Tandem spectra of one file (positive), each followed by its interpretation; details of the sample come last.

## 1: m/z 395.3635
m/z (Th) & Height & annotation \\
395.3635 & 999 & precursor \\
81.0700 & 305 & C6H9+ \\
89.0599 & 303 &  \\
95.0856 & 261 & C7H11+ \\
86.0966 & 220 & C5H12N+ \\
133.0863 & 199 &  \\
353.3524 & 199 & C22H45N2O+ \\
195.1234 & 198 &  \\
69.0702 & 183 & C5H9+ \\
135.1172 & 182 & C10H15+ \\
83.0858 & 182 & C6H11+ \\
57.0704 & 176 & C4H9+ \\
109.1015 & 175 & C8H13+ \\
67.0546 & 163 & C5H7+ \\
Assignment: Ion formula C24H47N2O2+; adduct and structure open. A better scan would help confirm this. Estimated probability 0.91. Retention 6.7 min.

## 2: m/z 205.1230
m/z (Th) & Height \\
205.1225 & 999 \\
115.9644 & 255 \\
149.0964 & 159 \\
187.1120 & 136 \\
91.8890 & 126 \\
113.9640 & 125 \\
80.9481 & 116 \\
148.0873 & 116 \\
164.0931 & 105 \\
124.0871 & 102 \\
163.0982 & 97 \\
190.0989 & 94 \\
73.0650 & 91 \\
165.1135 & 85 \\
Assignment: Ion formula C13H17O2+; adduct and structure open. A better scan would help confirm this. Retention 6.8 min.

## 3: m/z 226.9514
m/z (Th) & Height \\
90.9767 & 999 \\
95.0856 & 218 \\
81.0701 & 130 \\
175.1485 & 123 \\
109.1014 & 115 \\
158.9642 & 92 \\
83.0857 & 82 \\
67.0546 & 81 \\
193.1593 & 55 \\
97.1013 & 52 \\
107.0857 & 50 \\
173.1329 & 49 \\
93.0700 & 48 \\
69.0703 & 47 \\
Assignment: Probably not a sample metabolite as such: salt cluster ion, C3HO4F3Na3+. Estimated probability 0.95. Retention 6.8 min.

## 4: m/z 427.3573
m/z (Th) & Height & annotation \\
165.0912 & 999 & C10H13O2+ \\
69.0702 & 224 & C5H9+ \\
205.1227 & 112 & C13H17O2+ \\
83.0857 & 103 & C6H11+ \\
166.0945 & 102 &  \\
149.0963 & 78 & C10H13O+ \\
191.1071 & 71 & C12H15O2+ \\
97.1013 & 69 & C7H13+ \\
81.0701 & 65 & C6H9+ \\
177.0913 & 61 & C11H13O2+ \\
203.1073 & 59 & C13H15O2+ \\
163.1117 & 58 & C11H15O+ \\
95.0856 & 56 & C7H11+ \\
427.3571 & 45 & precursor \\
Assignment: C29H47O2+; most likely C29H46O2 as [M+H]+. No structure assigned. Estimated probability 0.84. Retention 6.9 min.
Chance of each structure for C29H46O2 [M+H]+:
  CC(C)=CCCC(C)=CCCC(C)CCCC1(C)CCc2c(C)c(O)c(C)c(C)c2O1 (49%)
  something else (51%)

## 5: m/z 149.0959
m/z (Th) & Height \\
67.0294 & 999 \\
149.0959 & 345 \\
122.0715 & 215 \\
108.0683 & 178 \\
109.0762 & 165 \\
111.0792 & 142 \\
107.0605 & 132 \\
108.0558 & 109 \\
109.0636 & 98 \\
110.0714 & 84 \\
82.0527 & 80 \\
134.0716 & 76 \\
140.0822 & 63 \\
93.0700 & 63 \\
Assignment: Ion formula probably C10H13O+. May be an in-source fragment. Some main peaks are unassigned, so the spectrum may be mixed. Retention 7.0 min.

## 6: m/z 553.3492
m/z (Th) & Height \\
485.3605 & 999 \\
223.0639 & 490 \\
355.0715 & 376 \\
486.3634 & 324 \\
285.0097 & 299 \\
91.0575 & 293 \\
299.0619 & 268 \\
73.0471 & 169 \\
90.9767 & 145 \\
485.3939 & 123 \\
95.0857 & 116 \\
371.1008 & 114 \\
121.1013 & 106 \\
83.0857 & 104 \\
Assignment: Fragments with one fitting formula: 121.1013 C9H13+, 95.0857 C7H11+, 83.0857 C6H11+. Retention 7.0 min.

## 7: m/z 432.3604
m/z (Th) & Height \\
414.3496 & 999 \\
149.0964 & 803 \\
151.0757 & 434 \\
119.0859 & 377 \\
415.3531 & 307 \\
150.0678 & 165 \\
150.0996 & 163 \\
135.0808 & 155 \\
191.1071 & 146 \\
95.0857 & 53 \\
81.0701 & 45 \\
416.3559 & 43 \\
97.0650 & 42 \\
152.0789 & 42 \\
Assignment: Mass differences fit H2O to 414.3496. Fragments with one fitting formula: 151.0757 C9H11O2+, 149.0964 C10H13O+, 135.0808 C9H11O+, 119.0859 C9H11+, 95.0857 C7H11+. Tentative formulas, best first: C24H51NO3P+ 0.14. Retention 7.1 min.

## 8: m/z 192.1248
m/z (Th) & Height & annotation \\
135.1172 & 999 &  \\
192.1249 & 435 & precursor \\
151.0981 & 400 & C7H11N4+ \\
149.0826 & 358 & C7H9N4+ \\
124.0872 & 290 & C6H10N3+ \\
150.1030 & 221 & C8H12N3+ \\
109.0764 & 212 & C6H9N2+ \\
110.0715 & 206 & C5H8N3+ \\
119.0494 & 198 &  \\
135.0445 & 183 &  \\
134.0720 & 166 & C7H8N3+ \\
175.0984 & 165 & C9H11N4+ \\
83.0606 & 161 & C4H7N2+ \\
122.0717 & 160 & C6H8N3+ \\
Assignment: Ion formula probably C9H14N5+. Estimated probability 0.88. Retention 7.2 min.

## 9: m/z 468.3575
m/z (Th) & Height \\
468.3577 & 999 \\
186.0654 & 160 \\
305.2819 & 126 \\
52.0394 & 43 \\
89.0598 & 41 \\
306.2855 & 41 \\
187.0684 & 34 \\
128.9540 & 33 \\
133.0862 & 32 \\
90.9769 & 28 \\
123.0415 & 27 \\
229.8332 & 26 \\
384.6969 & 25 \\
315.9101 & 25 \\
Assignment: Fragments with one fitting formula: 133.0862 C6H13O3+, 89.0598 C4H9O2+. Possible markers: 133.0862 (polyethylene glycol unit), 89.0598 (polyethylene glycol unit). Retention 7.3 min.

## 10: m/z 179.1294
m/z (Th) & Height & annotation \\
137.0827 & 999 & C6H9N4+ \\
95.0605 & 256 & C5H7N2+ \\
179.1295 & 88 & precursor \\
138.0860 & 83 &  \\
110.0715 & 78 & C5H8N3+ \\
138.1030 & 68 & C7H12N3+ \\
139.0983 & 65 & C6H11N4+ \\
136.0874 & 62 & C7H10N3+ \\
161.0823 & 59 &  \\
68.0499 & 57 & C4H6N+ \\
120.0560 & 55 & C6H6N3+ \\
96.0557 & 54 & C4H6N3+ \\
138.0667 & 54 &  \\
97.0763 & 53 & C5H9N2+ \\
Assignment: C9H15N4+; most likely C9H14N4 as [M+H]+. No structure assigned. Estimated probability 0.71. Retention 7.5 min.

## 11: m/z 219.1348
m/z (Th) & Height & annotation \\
179.0932 & 999 &  \\
137.0827 & 712 & C6H9N4+ \\
178.1093 & 470 & C8H12N5+ \\
161.0825 & 387 & C8H9N4+ \\
82.9451 & 379 &  \\
219.1350 & 367 & precursor \\
202.1095 & 303 & C10H12N5+ \\
136.0874 & 225 & C7H10N3+ \\
112.0871 & 224 & C5H10N3+ \\
90.9768 & 188 &  \\
177.1139 & 178 &  \\
95.0605 & 176 & C5H7N2+ \\
175.0983 & 164 & C9H11N4+ \\
138.1030 & 161 & C7H12N3+ \\
Assignment: Ion formula C10H15N6+; adduct and structure open. Estimated probability 0.97. Retention 7.5 min.

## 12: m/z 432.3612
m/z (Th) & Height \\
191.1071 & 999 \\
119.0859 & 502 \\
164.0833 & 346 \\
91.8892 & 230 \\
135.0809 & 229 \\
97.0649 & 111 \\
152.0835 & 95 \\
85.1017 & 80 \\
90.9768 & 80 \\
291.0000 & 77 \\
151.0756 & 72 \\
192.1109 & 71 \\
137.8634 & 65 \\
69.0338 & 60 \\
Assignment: Fragments with one fitting formula: 151.0756 C9H11O2+, 135.0809 C9H11O+, 119.0859 C9H11+, 97.0649 C6H9O+, 85.1017 C6H13+, 69.0338 C4H5O+. Retention 7.6 min.

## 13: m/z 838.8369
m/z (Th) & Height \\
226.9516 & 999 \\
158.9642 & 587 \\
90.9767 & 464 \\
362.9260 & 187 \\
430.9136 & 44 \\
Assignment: Probably not a sample metabolite as such: salt cluster ion, C12H12O24Na13+. A better scan would help confirm this. Estimated probability 0.73. Retention 8.3 min.

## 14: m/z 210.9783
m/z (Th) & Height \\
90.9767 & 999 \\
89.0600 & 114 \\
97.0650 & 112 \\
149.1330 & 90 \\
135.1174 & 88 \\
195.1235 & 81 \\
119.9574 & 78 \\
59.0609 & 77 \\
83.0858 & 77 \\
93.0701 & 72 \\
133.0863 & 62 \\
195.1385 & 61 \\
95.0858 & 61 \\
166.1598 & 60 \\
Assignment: Not annotated. Retention 8.3 min.

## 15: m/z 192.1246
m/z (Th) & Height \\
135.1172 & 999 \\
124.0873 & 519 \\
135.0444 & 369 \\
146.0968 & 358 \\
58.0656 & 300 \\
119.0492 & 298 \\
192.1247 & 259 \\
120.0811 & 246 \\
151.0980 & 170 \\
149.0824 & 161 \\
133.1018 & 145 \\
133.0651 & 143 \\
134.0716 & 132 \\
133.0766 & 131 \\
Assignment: Ion formula C9H14N5+; adduct and structure open. A better scan would help confirm this. Retention 8.3 min.

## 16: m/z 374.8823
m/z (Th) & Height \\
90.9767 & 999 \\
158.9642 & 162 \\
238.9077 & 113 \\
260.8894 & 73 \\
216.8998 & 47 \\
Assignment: Reads as inorganic or metal-containing ion. Estimated probability 0.80. Retention 8.3 min.

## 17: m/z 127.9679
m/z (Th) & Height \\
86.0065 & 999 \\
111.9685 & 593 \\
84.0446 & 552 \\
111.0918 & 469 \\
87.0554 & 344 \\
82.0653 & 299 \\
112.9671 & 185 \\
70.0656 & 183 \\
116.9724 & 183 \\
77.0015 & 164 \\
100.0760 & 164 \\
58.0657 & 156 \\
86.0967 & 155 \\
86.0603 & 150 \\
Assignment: No confident match or formula. Retention 8.3 min.

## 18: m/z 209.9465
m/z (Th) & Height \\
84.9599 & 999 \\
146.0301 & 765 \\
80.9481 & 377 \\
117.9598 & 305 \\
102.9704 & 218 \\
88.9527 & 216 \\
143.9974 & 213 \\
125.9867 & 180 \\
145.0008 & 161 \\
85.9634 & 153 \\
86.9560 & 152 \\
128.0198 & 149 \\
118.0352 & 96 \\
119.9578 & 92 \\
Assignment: Unassigned. Retention 8.4 min.

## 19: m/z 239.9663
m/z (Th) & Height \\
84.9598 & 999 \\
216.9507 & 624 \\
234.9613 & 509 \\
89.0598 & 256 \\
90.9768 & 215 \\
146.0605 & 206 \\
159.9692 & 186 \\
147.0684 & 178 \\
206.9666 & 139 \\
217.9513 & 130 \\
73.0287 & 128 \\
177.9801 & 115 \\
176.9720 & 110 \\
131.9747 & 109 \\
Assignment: Reads as inorganic or metal-containing ion. Estimated probability 0.80. Retention 8.4 min.

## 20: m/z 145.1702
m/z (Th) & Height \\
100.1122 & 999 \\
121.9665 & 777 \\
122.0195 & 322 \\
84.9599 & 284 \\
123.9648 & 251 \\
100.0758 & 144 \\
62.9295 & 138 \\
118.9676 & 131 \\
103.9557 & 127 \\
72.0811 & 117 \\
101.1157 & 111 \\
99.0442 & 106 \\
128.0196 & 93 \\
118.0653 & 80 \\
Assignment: C8H21N2+; most likely C8H20N2 as [M+H]+. No structure assigned. Some main peaks are unassigned, so the spectrum may be mixed. Retention 9.0 min.

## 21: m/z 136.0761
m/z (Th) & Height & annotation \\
91.0543 & 999 & C7H7+ \\
136.0760 & 489 & precursor \\
128.9512 & 448 &  \\
55.9349 & 443 &  \\
118.0653 & 178 & C8H8N+ \\
111.0555 & 153 &  \\
90.9477 & 127 &  \\
110.0602 & 102 & C6H8NO+ \\
81.0700 & 73 & C6H9+ \\
95.0494 & 72 & C6H7O+ \\
95.0605 & 68 &  \\
109.0762 & 61 &  \\
114.9714 & 60 &  \\
89.9398 & 54 &  \\
Assignment: Ion formula probably C8H10NO+. A better scan would help confirm this. Estimated probability 0.89. Retention 9.2 min.

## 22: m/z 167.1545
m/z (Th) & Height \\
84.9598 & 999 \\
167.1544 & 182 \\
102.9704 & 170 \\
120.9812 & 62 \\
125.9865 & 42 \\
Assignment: Ion formula probably C10H19N2+. This spectrum alone may not be enough to confirm it. Some main peaks are unassigned, so the spectrum may be mixed. Retention 9.8 min.

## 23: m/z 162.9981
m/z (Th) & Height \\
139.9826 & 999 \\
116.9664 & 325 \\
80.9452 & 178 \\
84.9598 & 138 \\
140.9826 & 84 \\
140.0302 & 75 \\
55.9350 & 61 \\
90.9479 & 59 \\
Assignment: Reads as inorganic or metal-containing ion. Estimated probability 0.80. Retention 9.8 min.

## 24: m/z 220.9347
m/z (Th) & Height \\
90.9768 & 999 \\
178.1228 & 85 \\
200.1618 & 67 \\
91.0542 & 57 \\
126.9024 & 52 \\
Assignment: Reads as inorganic or metal-containing ion. Estimated probability 0.65. Retention 9.9 min.

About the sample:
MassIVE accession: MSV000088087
